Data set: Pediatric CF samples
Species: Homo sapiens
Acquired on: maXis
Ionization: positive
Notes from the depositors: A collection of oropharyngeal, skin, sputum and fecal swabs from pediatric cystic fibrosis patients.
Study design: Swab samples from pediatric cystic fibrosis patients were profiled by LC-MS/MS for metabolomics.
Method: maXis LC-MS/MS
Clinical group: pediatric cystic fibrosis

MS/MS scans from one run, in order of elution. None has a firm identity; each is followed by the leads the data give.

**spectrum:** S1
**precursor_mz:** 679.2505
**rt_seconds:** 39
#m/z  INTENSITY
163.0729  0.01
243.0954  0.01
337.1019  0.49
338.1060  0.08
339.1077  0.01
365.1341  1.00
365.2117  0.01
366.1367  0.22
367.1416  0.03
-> Tentative formulas, best first: C26H44N2NaO17+ 0.08.

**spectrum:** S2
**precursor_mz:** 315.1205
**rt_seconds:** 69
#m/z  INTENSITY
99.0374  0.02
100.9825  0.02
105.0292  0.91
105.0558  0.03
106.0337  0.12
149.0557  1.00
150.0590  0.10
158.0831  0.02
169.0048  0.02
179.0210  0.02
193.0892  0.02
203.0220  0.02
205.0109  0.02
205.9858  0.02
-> Ion formula C18H19O5+; adduct and structure open. This scan alone may not settle the call. Some main peaks are unassigned, so the spectrum may be mixed.

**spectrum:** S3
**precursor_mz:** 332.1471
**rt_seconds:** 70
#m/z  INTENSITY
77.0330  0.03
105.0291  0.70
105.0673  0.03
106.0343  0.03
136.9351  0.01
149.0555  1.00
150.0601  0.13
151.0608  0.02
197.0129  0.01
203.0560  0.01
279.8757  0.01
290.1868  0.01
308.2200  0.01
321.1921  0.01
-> Tentative composition C18H22NO5+. Another ion of the same compound would help confirm this. Some main peaks are unassigned, so the spectrum may be mixed.

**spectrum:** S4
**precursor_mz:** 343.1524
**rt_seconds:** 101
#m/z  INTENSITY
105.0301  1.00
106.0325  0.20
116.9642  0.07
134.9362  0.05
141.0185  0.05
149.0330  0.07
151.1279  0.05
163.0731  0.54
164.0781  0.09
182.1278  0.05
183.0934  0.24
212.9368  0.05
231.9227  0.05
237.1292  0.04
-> Ion formula C20H23O5+; adduct and structure open. This scan alone may not settle the call. Some main peaks are unassigned, so the spectrum may be mixed.

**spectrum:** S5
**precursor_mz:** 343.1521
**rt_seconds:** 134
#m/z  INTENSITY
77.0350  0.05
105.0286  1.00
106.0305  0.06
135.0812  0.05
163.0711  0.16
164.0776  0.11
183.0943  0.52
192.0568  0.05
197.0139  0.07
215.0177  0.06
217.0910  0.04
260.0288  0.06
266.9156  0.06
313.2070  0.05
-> Ion formula C20H23O5+; adduct and structure open. This scan alone may not settle the call. Some main peaks are unassigned, so the spectrum may be mixed.

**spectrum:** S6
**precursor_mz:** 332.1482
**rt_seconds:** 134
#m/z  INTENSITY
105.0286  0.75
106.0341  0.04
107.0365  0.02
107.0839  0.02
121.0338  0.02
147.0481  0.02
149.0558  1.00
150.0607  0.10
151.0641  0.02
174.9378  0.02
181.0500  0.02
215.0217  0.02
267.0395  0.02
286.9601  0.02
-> Ion formula C18H22NO5+; adduct and structure open. Another ion of the same compound would help confirm this. Some main peaks are unassigned, so the spectrum may be mixed.

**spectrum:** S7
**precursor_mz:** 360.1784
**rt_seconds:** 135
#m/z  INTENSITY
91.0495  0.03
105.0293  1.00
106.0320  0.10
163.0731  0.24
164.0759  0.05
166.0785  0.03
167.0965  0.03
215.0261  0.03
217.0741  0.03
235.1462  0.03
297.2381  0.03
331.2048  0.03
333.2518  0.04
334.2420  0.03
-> Tentative composition C20H26NO5+. This scan alone may not settle the call. Some main peaks are unassigned, so the spectrum may be mixed.

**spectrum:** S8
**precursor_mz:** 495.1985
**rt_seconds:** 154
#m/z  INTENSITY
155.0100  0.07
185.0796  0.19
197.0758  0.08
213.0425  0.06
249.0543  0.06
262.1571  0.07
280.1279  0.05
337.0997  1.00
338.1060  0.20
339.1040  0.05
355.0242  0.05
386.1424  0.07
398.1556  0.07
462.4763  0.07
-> Unknown.

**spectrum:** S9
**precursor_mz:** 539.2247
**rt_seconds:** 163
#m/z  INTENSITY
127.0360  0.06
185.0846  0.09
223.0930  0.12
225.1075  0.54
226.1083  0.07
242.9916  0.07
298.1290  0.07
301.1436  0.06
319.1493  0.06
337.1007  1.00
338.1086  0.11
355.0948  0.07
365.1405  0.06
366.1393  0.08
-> Tentative composition C28H36NaO9+. This scan alone may not settle the call. Some main peaks are unassigned, so the spectrum may be mixed.

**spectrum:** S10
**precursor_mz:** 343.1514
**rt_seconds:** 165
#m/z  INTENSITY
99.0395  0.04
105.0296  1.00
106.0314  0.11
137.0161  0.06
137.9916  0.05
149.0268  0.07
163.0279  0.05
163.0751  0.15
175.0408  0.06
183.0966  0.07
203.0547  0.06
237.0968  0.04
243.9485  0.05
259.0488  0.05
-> Ion formula C20H23O5+; adduct and structure open. This scan alone may not settle the call. Some main peaks are unassigned, so the spectrum may be mixed.

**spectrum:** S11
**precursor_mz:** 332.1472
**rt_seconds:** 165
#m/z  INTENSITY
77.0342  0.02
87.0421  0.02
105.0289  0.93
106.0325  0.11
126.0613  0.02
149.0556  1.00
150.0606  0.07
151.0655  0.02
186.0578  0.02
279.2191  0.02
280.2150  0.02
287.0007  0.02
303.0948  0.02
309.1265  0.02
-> Ion formula C18H22NO5+; adduct and structure open. This scan alone may not settle the call. Some main peaks are unassigned, so the spectrum may be mixed.

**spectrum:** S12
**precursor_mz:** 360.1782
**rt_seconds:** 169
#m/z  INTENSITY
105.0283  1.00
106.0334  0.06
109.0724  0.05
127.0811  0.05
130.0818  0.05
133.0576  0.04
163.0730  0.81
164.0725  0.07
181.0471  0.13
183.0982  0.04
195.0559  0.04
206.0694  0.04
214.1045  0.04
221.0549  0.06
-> Tentative composition C20H26NO5+. Some main peaks are unassigned, so the spectrum may be mixed.

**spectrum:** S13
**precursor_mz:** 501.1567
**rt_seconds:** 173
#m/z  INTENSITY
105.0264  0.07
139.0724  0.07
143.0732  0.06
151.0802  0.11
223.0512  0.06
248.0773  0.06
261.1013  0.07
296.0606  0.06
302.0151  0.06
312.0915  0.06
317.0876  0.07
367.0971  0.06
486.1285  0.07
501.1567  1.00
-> Tentative composition C20H30NaO13+. Another ion of the same compound would help confirm this.

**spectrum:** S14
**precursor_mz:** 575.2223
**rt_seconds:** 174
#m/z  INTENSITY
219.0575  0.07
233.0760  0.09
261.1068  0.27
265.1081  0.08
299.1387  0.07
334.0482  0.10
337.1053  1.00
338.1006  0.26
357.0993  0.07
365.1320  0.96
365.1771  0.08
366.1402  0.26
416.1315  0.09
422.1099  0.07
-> Tentative composition C31H36NaO9+. This scan alone may not settle the call.

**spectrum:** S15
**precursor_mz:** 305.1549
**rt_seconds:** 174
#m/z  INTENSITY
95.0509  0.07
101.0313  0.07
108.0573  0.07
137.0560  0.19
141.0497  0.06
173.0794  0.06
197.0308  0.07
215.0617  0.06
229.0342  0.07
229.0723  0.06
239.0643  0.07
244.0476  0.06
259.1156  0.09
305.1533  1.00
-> Not annotated.

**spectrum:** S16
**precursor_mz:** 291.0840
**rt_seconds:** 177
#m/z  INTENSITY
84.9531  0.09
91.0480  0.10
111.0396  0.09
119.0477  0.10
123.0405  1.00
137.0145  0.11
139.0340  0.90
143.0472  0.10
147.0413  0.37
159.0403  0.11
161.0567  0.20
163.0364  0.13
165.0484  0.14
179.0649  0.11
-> Ion formula C15H15O6+; adduct and structure open. This scan alone may not settle the call. Some main peaks are unassigned, so the spectrum may be mixed.

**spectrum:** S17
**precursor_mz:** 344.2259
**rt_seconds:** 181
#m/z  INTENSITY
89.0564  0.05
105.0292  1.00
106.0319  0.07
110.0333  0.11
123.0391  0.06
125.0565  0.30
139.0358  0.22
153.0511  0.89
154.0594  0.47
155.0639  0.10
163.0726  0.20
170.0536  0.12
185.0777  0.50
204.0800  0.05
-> Tentative composition C14H34NO8+. This scan alone may not settle the call. Some main peaks are unassigned, so the spectrum may be mixed.

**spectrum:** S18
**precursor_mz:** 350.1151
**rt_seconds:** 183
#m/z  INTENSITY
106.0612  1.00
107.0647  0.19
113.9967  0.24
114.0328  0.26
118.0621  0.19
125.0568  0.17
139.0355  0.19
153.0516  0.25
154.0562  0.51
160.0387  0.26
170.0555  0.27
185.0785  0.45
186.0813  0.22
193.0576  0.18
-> [M+H]+ of C16H19N3O4S; probably Ampicillin, CC1(C)SC2C(NC(=O)C(N)c3ccccc3)C(=O)N2C1C(=O)O or a near isomer. Estimated probability 0.77.
Candidates for C16H19N3O4S [M+H]+, with the chance of each: Ampicillin, CC1(C)SC2C(NC(=O)C(N)c3ccccc3)C(=O)N2C1C(=O)O (77%) | other (23%)
Peaks: m/z 185.0785 C7H11N3O3+• | m/z 170.0555 C6H8N3O3+ | m/z 160.0387 C9H6NO2+ | m/z 154.0562 C7H10N2S+•

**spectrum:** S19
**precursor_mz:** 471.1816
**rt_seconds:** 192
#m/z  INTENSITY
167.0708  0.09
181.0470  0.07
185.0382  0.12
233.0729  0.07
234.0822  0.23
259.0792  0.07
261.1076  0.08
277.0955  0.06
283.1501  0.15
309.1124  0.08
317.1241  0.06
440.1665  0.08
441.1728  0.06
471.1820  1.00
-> Tentative composition C20H32NaO11+. This spectrum alone may not be enough to confirm it.

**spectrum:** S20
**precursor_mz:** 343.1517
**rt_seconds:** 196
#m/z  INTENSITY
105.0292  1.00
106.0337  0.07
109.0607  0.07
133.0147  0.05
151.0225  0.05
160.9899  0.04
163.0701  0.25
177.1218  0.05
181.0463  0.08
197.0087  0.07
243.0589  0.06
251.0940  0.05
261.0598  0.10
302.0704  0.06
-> Tentative composition C20H23O5+. Some main peaks are unassigned, so the spectrum may be mixed.

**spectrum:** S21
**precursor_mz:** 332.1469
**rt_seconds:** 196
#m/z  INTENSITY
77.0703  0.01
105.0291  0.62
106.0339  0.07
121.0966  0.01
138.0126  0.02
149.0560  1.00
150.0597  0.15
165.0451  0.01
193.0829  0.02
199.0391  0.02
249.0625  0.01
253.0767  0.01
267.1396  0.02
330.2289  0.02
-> Ion formula C18H22NO5+; adduct and structure open. This scan alone may not settle the call. Some main peaks are unassigned, so the spectrum may be mixed.

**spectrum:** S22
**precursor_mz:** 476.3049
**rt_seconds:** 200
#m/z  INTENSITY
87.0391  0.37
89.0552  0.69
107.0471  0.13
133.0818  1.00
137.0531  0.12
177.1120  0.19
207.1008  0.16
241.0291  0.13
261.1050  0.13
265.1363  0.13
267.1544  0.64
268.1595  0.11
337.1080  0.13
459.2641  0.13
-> Tentative composition C20H46NO11+. This scan alone may not settle the call. Some main peaks are unassigned, so the spectrum may be mixed.

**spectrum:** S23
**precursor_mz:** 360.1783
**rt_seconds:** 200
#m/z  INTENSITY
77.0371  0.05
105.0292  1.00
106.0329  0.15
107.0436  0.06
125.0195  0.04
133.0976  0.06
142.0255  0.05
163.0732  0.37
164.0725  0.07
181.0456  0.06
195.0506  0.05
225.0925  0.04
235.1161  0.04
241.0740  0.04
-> Ion formula C20H26NO5+; adduct and structure open. This scan alone may not settle the call. Some main peaks are unassigned, so the spectrum may be mixed.

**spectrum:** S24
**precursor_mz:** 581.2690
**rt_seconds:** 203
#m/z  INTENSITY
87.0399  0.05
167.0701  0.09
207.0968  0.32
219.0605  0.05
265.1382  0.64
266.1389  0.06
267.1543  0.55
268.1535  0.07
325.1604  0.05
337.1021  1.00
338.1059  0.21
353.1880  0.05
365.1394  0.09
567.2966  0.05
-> Tentative composition C31H42NaO9+. This scan alone may not settle the call.

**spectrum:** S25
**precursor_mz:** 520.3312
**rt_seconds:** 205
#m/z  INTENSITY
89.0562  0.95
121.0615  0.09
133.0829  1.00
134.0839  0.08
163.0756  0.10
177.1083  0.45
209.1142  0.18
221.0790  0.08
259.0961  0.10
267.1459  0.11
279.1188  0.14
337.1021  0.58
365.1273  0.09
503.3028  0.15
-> Ion formula C22H50NO12+; adduct and structure open. Some main peaks are unassigned, so the spectrum may be mixed.

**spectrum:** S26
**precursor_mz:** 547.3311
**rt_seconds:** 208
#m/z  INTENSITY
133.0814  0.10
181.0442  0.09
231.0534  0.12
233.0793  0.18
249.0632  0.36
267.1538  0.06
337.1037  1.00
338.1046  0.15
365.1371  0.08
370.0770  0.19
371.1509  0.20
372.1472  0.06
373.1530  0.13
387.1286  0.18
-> Tentative composition C24H51O13+. Another ion of the same compound would help confirm this. Some main peaks are unassigned, so the spectrum may be mixed.

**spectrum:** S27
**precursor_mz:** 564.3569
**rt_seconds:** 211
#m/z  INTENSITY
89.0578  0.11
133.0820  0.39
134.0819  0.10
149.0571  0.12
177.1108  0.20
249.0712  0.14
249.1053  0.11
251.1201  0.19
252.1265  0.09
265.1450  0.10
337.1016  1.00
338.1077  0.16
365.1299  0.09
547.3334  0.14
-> Tentative composition C24H54NO13+. This scan alone may not settle the call. Some main peaks are unassigned, so the spectrum may be mixed.

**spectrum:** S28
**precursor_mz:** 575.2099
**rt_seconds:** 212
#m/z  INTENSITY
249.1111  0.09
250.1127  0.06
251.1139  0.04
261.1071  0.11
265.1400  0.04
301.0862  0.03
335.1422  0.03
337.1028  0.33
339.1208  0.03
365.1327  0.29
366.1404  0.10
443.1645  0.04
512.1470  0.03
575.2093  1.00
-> Tentative composition C27H36NaO12+. Another ion of the same compound would help confirm this.

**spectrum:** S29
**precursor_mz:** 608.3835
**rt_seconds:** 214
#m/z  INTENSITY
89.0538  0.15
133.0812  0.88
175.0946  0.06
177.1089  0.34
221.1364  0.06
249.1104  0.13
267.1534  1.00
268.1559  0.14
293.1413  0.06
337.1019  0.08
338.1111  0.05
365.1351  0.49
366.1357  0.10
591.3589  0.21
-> Ion formula C26H58NO14+; adduct and structure open. This scan alone may not settle the call. Some main peaks are unassigned, so the spectrum may be mixed.
